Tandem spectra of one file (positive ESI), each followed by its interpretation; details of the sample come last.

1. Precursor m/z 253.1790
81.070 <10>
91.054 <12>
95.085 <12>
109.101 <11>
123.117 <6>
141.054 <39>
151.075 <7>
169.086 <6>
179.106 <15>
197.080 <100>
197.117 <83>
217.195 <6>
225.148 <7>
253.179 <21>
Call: Assigned ions: 197.117 C11H17O3+, 179.106 C11H15O2+, 141.054 C7H9O3+. C15H25O3+; most likely C15H24O3 as [M+H]+. No structure assigned. (p = 0.89). It comes off at 282 s.

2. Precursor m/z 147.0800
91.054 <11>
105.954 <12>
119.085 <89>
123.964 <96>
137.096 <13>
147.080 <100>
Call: Peaks explained: 119.085 C9H11+, 91.054 C7H7+. The ion is C10H11O+. It comes off at 283 s.

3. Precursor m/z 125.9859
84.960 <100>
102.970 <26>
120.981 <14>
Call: Reads as calcium adduct ion (CaC3H4NO2+). (p = 0.65). It comes off at 286 s.

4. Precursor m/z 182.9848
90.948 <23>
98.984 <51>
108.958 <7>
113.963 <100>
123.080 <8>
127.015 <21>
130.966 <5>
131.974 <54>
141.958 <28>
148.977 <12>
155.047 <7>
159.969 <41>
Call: Likely inorganic or metal-containing ion. (p = 0.80). It comes off at 287 s.

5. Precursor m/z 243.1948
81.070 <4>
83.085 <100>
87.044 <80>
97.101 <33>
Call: Fragment formulas: 97.101 C7H13+, 87.044 C4H7O2+, 83.085 C6H11+. C14H27O3+; most likely C14H26O3 as [M+H]+. No structure assigned. (p = 0.89). It comes off at 290 s.
Structure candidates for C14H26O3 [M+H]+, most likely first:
- O=C(OCCCCCCCCCCO)C1CC1 (in silico) 0.07
- 10-hydroxydecyl 2-methylprop-2-enoate, C=C(C)C(=O)OCCCCCCCCCCO 0.06
- Menthyl (R,S)-3-hydroxybutyrate, CC(O)CC(=O)OC1CC(C)CCC1C(C)C 0.04
- other 0.83

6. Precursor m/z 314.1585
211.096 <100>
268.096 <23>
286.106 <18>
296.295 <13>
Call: Ion formula probably C15H24NO6+. (p = 0.57). It comes off at 292 s.

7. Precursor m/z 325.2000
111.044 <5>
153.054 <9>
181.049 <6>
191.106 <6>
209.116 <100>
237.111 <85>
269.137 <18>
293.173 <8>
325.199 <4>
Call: Fragment formulas: 269.137 C14H21O5+, 237.111 C13H17O4+, 209.116 C12H17O3+, 153.054 C8H9O3+. C18H29O5+; most likely C18H28O5 as [M+H]+. No structure assigned. (p = 0.84). It comes off at 292 s.

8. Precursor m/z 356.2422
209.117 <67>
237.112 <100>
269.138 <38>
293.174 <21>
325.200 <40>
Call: C19H34NO5+; most likely C19H30O5 as [M+NH4]+. No structure assigned. A better scan would help confirm this. (p = 0.71). It comes off at 294 s.

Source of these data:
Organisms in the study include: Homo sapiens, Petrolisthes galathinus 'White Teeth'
Acquired on: Q Exactive
Extract: methanol-water (1:1)
Method: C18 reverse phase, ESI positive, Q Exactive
Data set: phase2 1000 teeth
